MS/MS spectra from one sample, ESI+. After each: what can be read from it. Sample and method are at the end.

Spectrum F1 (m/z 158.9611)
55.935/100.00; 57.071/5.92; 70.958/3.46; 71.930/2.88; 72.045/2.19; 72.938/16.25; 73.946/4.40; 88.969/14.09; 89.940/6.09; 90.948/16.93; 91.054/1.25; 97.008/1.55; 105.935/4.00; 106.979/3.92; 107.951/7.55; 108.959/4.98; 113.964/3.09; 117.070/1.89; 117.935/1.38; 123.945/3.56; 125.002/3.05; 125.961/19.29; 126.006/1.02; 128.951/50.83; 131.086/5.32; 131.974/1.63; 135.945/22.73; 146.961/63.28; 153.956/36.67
Likely inorganic or metal-containing ion. Estimated probability 0.80. Retention time: 112 s.

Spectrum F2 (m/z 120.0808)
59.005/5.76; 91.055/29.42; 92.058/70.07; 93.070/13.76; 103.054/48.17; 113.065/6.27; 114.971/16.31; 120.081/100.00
Ion formula C8H10N+; adduct and structure open. A better scan would help confirm this. Estimated probability 0.98. Retention time: 112 s.
Peaks:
- 91.055 C7H7+ loss of CH3N
- 93.070 C7H9+ loss of HCN
- 103.054 C8H7+ loss of NH3
- 120.081 precursor

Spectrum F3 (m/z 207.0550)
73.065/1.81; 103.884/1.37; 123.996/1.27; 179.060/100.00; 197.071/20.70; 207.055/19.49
Likely formula C13H6N2O ([M+H]+, ion C13H7N2O+). Estimated probability 0.75. Retention time: 113 s.
Structure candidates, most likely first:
- phenazine-1-carboxylic acid, O=C(O)c1cccc2nc3ccccc3nc12 as [M+H-H2O]+, p=0.10
- 2-(3-formylinden-1-ylidene)propanedinitrile, N#CC(C#N)=C1C=C(C=O)c2ccccc21 as [M+H]+, p=0.06
- something else, p=0.84
Peaks:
- 179.060 C12H7N2+ loss of CO
- 207.055 precursor

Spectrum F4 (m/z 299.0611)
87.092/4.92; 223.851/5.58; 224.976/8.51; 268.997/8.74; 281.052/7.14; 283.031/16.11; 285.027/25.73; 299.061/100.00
Losses from the precursor: H2O to 281.052. Low-mass fragments fit 87.092 C4H11N2+. No confident formula. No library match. Retention time: 113 s.

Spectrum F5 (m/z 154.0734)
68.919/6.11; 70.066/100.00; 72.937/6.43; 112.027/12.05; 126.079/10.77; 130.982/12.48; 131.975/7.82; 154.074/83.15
Losses from the precursor: CO to 126.079, C3H6 to 112.027. No confident formula. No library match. Retention time: 115 s.

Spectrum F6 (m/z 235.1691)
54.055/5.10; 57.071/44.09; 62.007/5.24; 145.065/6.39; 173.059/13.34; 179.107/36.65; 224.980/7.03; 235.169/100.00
Tentatively 3,5-Ditert-butyl-4-hydroxybenzaldehyde, CC(C)(C)c1cc(C=O)cc(C(C)(C)C)c1O (C15H22O2, [M+H]+). Estimated probability 0.52. Retention time: 115 s.
Structure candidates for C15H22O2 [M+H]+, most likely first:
- 3,5-Ditert-butyl-4-hydroxybenzaldehyde, CC(C)(C)c1cc(C=O)cc(C(C)(C)C)c1O, p=0.52
- 3,5-Di-tert-butylsalicylaldehyde, CC(C)(C)c1cc(C=O)c(O)c(C(C)(C)C)c1, p=0.05
- something else, p=0.43
Peaks:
- 57.071 C4H9+
- 179.107 C11H15O2+ loss of C4H8
- 235.169 precursor

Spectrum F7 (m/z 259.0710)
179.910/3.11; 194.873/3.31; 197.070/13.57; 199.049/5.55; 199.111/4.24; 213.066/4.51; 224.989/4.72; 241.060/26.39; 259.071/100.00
Tentative composition C13H11N2O4+. This ion alone may not settle the call. Estimated probability 0.89. Retention time: 116 s.
Peaks:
- 197.070 C12H9N2O+ loss of CH2O3
- 213.066 C12H9N2O2+ loss of CH2O2
- 241.060 C13H9N2O3+ loss of H2O
- 259.071 precursor

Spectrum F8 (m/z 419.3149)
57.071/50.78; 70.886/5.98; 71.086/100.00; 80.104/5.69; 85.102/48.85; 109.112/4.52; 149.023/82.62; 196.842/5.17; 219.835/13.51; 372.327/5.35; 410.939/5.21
Likely formula C26H42O4 ([M+H]+, ion C26H43O4+). Likely class: Benzene and substituted derivatives. Estimated probability 0.96. Retention time: 116 s.
Structure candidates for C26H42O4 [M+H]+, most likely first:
- Diisononyl phthalate, CC(C)CCCCCCOC(=O)c1ccccc1C(=O)OCCCCCCC(C)C, p=0.30
- Bis(3,5,5-trimethylhexyl) phthalate, CC(CCOC(=O)c1ccccc1C(=O)OCCC(C)CC(C)(C)C)CC(C)(C)C, p=0.05
- bis(2,4-dimethylheptyl) benzene-1,2-dicarboxylate, CCCC(C)CC(C)COC(=O)c1ccccc1C(=O)OCC(C)CC(C)CCC, p=0.03
- something else, p=0.62
Peaks:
- 57.071 C4H9+
- 71.086 C5H11+
- 85.102 C6H13+
- 149.023 C8H5O3+

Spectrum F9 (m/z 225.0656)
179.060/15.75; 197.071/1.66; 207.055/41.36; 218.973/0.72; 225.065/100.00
[M+H]+ of C13H8N2O2, probably phenazine-1-carboxylic acid, O=C(O)c1cccc2nc3ccccc3nc12. Likely class: Diazanaphthalenes. Estimated probability 0.90. Retention time: 117 s.
Structure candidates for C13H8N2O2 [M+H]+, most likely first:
- phenazine-1-carboxylic acid, O=C(O)c1cccc2nc3ccccc3nc12, p=0.90
- something else, p=0.10
Peaks:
- 179.060 C12H7N2+ loss of CH2O2
- 197.071 C12H9N2O+ loss of CO
- 207.055 C13H7N2O+ loss of H2O
- 225.065 precursor

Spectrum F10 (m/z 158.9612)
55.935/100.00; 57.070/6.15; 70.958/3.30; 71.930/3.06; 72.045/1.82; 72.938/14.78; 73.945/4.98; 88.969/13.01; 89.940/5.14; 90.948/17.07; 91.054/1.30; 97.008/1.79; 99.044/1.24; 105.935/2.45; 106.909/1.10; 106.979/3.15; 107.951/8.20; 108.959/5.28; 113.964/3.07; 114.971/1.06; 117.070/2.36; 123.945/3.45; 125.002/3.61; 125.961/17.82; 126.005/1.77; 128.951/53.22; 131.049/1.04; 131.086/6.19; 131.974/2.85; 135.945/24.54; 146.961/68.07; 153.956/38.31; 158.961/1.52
Likely inorganic or metal-containing ion. Estimated probability 0.80. Retention time: 117 s.

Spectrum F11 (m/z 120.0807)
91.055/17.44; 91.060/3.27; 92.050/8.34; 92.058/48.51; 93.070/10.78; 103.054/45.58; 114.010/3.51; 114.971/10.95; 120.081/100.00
Ion formula C8H10N+; adduct and structure open. Estimated probability 1.00. Retention time: 117 s.
Peaks:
- 91.055 C7H7+ loss of CH3N
- 92.050 C6H6N+ loss of C2H4
- 93.070 C7H9+ loss of HCN
- 103.054 C8H7+ loss of NH3
- 120.081 precursor

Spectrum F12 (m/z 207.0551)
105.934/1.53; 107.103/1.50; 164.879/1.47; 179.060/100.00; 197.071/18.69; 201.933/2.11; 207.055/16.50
Likely formula C13H6N2O ([M+H]+, ion C13H7N2O+). Estimated probability 0.77. Retention time: 118 s.
Structure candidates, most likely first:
- phenazine-1-carboxylic acid, O=C(O)c1cccc2nc3ccccc3nc12 as [M+H-H2O]+, p=0.13
- 3-(diisocyanomethylidene)-2-methylideneinden-1-one, [C-]#[N+]C([N+]#[C-])=C1C(=C)C(=O)c2ccccc21 as [M+H]+, p=0.05
- something else, p=0.82
Peaks:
- 179.060 C12H7N2+ loss of CO
- 207.055 precursor

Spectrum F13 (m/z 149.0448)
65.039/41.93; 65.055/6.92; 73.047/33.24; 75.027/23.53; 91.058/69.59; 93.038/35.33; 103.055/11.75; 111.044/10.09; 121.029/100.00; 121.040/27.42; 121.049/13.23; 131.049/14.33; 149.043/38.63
Low-mass fragments fit 121.040 C6H5N2O+, 111.044 C6H7O2+. No confident formula. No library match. Retention time: 120 s.

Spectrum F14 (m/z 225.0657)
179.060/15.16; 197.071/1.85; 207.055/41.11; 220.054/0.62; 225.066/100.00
[M+H]+ of C13H8N2O2, probably phenazine-1-carboxylic acid, O=C(O)c1cccc2nc3ccccc3nc12. Likely class: Diazanaphthalenes. Estimated probability 0.90. Retention time: 122 s.
Structure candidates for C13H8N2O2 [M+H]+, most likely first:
- phenazine-1-carboxylic acid, O=C(O)c1cccc2nc3ccccc3nc12, p=0.90
- something else, p=0.10
Peaks:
- 179.060 C12H7N2+ loss of CH2O2
- 197.071 C12H9N2O+ loss of CO
- 207.055 C13H7N2O+ loss of H2O
- 225.066 precursor

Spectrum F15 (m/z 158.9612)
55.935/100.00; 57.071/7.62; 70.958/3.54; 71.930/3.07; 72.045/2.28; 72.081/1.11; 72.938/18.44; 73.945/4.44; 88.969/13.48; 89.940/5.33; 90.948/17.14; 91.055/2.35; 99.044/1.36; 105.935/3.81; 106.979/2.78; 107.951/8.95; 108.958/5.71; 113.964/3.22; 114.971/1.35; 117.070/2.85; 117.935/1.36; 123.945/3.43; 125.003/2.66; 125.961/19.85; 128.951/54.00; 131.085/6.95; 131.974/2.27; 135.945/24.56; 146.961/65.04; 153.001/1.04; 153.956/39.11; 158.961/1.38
Likely inorganic or metal-containing ion. Estimated probability 0.80. Retention time: 122 s.

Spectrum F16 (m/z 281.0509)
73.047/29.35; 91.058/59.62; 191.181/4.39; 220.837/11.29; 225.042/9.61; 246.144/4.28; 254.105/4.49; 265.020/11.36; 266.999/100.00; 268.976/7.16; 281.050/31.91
Likely siloxane background ion. Estimated probability 0.95. Retention time: 123 s.

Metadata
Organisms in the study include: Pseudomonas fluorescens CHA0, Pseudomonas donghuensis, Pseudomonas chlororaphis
Instrument: Q Exactive HF
Preparation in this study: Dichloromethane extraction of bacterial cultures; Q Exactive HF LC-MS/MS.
Extract: dichloromethane
Project: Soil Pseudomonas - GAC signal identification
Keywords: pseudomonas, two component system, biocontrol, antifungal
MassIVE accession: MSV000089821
